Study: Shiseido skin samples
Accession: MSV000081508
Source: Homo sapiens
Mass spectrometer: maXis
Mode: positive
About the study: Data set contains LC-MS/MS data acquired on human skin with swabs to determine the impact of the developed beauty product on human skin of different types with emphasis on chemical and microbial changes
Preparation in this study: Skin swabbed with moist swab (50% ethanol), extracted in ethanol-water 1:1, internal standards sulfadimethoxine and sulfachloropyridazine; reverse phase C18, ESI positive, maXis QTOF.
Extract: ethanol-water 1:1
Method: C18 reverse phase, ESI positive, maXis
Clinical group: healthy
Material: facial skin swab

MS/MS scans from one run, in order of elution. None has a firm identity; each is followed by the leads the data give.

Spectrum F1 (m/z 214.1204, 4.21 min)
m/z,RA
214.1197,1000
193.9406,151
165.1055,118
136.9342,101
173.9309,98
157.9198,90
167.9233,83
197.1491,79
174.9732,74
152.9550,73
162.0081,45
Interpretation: Best ion formula, uncertain: C12H17NNaO+. This ion alone may not settle the call.

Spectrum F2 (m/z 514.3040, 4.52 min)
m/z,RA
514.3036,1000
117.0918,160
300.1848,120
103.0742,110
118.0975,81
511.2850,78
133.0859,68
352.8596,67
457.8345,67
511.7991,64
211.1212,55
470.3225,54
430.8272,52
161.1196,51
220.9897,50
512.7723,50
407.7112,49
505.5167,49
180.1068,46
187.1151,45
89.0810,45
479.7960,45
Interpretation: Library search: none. No formula scored well. Low-mass fragments fit 118.0975 C4H12N3O+.

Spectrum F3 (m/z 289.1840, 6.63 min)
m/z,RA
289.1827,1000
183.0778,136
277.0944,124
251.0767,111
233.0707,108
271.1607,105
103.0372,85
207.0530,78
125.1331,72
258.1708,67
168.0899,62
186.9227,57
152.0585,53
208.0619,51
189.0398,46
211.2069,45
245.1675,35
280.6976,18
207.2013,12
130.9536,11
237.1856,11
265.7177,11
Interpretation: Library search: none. No formula scored well. Low-mass fragments fit 125.1331 C9H17+, 103.0372 C4H7O3+.

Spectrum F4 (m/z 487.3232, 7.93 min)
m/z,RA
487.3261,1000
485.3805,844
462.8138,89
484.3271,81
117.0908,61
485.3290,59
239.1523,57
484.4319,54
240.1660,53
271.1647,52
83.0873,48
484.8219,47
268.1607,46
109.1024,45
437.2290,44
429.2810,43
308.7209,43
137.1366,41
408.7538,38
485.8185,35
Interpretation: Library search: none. No formula scored well. Low-mass fragments fit 109.1024 C8H13+, 83.0873 C6H11+.

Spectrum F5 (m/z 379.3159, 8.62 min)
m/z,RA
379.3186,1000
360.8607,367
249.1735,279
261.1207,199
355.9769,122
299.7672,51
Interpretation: Best ion formula, uncertain: C22H44NaO3+. This ion alone may not settle the call.

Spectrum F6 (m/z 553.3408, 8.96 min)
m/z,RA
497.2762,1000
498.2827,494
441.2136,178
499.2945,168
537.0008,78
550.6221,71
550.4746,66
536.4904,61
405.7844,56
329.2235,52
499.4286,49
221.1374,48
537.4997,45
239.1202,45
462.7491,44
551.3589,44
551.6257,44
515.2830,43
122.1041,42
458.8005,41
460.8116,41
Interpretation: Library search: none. Formula candidates: C29H50N2O6P+ (score 0.10, explains 52%). Losses from the precursor: C4H8 to 497.2762.

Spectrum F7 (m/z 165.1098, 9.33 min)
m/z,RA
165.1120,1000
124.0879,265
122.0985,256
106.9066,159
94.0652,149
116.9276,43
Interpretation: Best ion formula, uncertain: C6H14N4Na+. This scan alone may not settle the call.
